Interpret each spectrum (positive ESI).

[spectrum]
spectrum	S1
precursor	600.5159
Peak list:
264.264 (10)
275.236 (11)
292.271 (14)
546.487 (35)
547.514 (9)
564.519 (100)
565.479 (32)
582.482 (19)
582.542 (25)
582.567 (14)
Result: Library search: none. No formula scored well. Neutral losses: H2O + NH3 to 565.479, 3 H2O to 546.487. Retention 9.7 min.

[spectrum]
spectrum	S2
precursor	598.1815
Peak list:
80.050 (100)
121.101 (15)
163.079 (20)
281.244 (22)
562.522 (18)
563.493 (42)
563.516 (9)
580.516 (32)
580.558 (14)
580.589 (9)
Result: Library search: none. No formula scored well. Low-mass fragments fit 121.101 C9H13+, 80.050 C5H6N+. Retention 10.5 min.

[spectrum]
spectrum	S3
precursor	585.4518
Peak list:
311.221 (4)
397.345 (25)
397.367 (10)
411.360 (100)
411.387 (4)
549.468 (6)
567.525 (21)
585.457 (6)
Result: Ion formula probably C37H61O5+. This ion alone may not settle the call. Retention 10.1 min.

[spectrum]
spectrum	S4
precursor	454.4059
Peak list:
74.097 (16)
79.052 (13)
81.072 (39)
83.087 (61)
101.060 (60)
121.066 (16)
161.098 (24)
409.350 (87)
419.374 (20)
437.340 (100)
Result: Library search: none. No formula scored well. Neutral losses: C2H7N to 409.350. Low-mass fragments fit 121.066 C8H9O+, 74.097 C4H12N+. Retention 10.2 min.

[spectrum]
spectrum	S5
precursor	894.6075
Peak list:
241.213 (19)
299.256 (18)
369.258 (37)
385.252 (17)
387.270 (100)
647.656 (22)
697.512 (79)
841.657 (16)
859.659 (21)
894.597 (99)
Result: Ion formula probably C46H89NO13P+. Retention 10.5 min.
Assigned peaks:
- 387.270 = C28H35O+
- 894.597 = precursor

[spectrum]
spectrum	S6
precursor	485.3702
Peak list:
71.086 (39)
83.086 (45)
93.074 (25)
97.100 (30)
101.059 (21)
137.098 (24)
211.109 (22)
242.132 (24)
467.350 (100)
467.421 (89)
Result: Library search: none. No formula scored well. Low-mass fragments fit 83.086 C6H11+, 71.086 C5H11+. Retention 9.7 min.

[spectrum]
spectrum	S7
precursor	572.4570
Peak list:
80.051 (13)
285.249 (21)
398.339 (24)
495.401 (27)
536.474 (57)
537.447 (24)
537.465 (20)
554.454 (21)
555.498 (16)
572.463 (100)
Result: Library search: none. No formula scored well. Low-mass fragments fit 80.051 C5H6N+. Retention 9.9 min.

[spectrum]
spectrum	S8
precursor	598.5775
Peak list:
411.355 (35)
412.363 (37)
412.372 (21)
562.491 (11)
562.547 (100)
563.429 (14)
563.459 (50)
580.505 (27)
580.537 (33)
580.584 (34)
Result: Ion formula probably C37H76NO4+. Much of the strong signal is not assigned to this ion. Retention 10.3 min.

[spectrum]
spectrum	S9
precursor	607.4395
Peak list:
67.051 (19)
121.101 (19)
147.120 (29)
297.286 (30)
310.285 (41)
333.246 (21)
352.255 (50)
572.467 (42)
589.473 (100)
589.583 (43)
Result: Ion formula probably C39H59O5+. This ion alone may not settle the call. Retention 9.7 min.

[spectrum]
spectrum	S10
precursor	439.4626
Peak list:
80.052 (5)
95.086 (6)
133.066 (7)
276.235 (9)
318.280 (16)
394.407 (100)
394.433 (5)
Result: Ion formula probably C28H59N2O+. Retention 10.3 min.
Assigned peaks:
- 95.086 = C7H11+
- 394.407 = C26H52NO+ loss of C2H7N

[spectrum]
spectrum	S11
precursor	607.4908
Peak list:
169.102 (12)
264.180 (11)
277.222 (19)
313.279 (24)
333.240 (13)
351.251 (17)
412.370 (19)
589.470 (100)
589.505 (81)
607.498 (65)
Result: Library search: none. No formula scored well. Low-mass fragments fit 169.102 C13H13+. Retention 9.7 min.

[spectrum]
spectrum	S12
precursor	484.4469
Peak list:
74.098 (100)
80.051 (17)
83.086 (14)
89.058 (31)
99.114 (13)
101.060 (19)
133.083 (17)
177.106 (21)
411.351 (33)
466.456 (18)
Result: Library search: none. No formula scored well. Low-mass fragments fit 101.060 C5H9O2+, 83.086 C6H11+. Retention 10.4 min.

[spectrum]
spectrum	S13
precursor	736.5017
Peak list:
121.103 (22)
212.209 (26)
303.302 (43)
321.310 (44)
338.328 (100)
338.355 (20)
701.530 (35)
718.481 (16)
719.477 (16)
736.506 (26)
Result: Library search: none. No formula scored well. Neutral losses: NH3 to 719.477. Retention 9.8 min.

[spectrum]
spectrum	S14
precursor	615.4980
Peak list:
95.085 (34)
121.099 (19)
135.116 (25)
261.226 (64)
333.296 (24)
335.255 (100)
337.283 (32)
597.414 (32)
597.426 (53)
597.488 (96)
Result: The ion is C39H67O5+. Retention 10.3 min.

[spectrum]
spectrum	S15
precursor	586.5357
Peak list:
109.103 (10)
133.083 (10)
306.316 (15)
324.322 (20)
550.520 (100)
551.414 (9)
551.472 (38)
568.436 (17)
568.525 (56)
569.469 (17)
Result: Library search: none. No formula scored well. Neutral losses: H2O to 568.525. Retention 9.6 min.

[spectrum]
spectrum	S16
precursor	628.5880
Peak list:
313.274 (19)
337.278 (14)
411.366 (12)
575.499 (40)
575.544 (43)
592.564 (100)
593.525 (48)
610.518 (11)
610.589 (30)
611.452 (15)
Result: Ion formula probably C38H78NO5+. Retention 10.2 min.

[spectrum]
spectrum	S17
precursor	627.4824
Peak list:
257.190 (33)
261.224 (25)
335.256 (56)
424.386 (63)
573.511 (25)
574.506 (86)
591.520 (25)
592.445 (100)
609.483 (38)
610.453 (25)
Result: Ion formula probably C39H64NO5+. What was isolated is the M+1 isotope of that ion. Retention 9.9 min.

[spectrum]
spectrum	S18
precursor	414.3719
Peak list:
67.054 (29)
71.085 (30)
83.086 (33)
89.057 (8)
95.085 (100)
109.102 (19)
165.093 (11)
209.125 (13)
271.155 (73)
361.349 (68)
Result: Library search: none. No formula scored well. Low-mass fragments fit 109.102 C8H13+, 83.086 C6H11+, 71.085 C5H11+, 67.054 C5H7+. Retention 10.0 min.

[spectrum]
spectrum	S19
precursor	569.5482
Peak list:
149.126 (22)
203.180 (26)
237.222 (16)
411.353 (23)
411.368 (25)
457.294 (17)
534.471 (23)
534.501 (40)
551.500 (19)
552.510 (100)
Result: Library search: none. Ranked ion formulas (unconfirmed): C36H73O4+ 0.20. Retention 10.3 min.

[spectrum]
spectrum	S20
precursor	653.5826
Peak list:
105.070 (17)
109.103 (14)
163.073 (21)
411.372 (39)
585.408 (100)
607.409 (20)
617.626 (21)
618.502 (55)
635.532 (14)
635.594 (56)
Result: The ion is C39H77N2O5+. This ion alone may not settle the call. Retention 10.1 min.

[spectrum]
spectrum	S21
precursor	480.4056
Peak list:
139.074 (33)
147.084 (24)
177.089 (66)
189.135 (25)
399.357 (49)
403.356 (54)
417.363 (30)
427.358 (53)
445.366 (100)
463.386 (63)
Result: Ion formula probably C29H54NO4+. Retention 10.0 min.

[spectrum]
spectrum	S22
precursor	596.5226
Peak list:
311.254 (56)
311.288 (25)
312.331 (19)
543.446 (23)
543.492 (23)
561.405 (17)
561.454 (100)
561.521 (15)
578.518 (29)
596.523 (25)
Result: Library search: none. No formula scored well. Retention 9.7 min.

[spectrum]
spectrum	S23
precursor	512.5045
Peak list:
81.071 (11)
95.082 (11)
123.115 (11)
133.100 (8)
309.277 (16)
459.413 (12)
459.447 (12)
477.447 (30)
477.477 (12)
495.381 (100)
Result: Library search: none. No formula scored well. Retention 9.7 min.

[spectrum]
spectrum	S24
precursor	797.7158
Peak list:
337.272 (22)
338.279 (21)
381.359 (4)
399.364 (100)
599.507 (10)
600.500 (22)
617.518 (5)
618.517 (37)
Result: Ion formula probably C56H93O2+. This ion alone may not settle the call. Much of the strong signal is not assigned to this ion. Retention 10.6 min.

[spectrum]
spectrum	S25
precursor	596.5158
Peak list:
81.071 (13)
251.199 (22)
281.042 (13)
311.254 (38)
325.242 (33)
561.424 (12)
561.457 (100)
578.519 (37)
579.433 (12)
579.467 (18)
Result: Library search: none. No formula scored well. Retention 9.8 min.

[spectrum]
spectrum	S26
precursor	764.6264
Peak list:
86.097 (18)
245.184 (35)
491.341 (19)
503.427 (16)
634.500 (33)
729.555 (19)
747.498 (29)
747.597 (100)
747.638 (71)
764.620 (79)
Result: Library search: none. No formula scored well. Neutral losses: NH3 to 747.597. Low-mass fragments fit 86.097 C5H12N+. Often a marker: 86.097 (leucine or isoleucine immonium); isomers are possible. Retention 10.2 min.

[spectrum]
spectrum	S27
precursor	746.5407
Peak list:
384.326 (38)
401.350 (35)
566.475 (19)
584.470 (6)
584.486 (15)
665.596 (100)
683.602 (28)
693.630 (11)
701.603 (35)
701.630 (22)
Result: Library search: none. No formula scored well. Neutral losses: C6H10O5 to 584.486, C6H12O6 to 566.475. Retention 9.8 min.

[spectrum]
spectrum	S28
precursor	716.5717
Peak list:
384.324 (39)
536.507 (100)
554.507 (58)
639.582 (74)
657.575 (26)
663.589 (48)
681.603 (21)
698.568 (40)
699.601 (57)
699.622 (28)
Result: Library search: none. No formula scored well. Neutral losses: C6H12O6 to 536.507. Retention 10.2 min.

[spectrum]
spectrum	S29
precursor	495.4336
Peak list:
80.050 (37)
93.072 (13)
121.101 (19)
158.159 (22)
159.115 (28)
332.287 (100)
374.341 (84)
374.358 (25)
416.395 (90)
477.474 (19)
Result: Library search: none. No formula scored well. Low-mass fragments fit 121.101 C9H13+, 80.050 C5H6N+. Retention 9.7 min.

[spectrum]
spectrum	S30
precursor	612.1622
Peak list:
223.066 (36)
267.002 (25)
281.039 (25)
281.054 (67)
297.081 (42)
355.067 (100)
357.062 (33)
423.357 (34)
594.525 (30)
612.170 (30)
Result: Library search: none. No formula scored well. Retention 9.8 min.

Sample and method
Source given for the study: unidentified soil organisms
Instrument: TripleTOF 5600
Method: positive mode, TripleTOF 5600
Material: soil
Project: Nitrogen deposition soil samples
Tags: untargeted soil metabolomics
Accession: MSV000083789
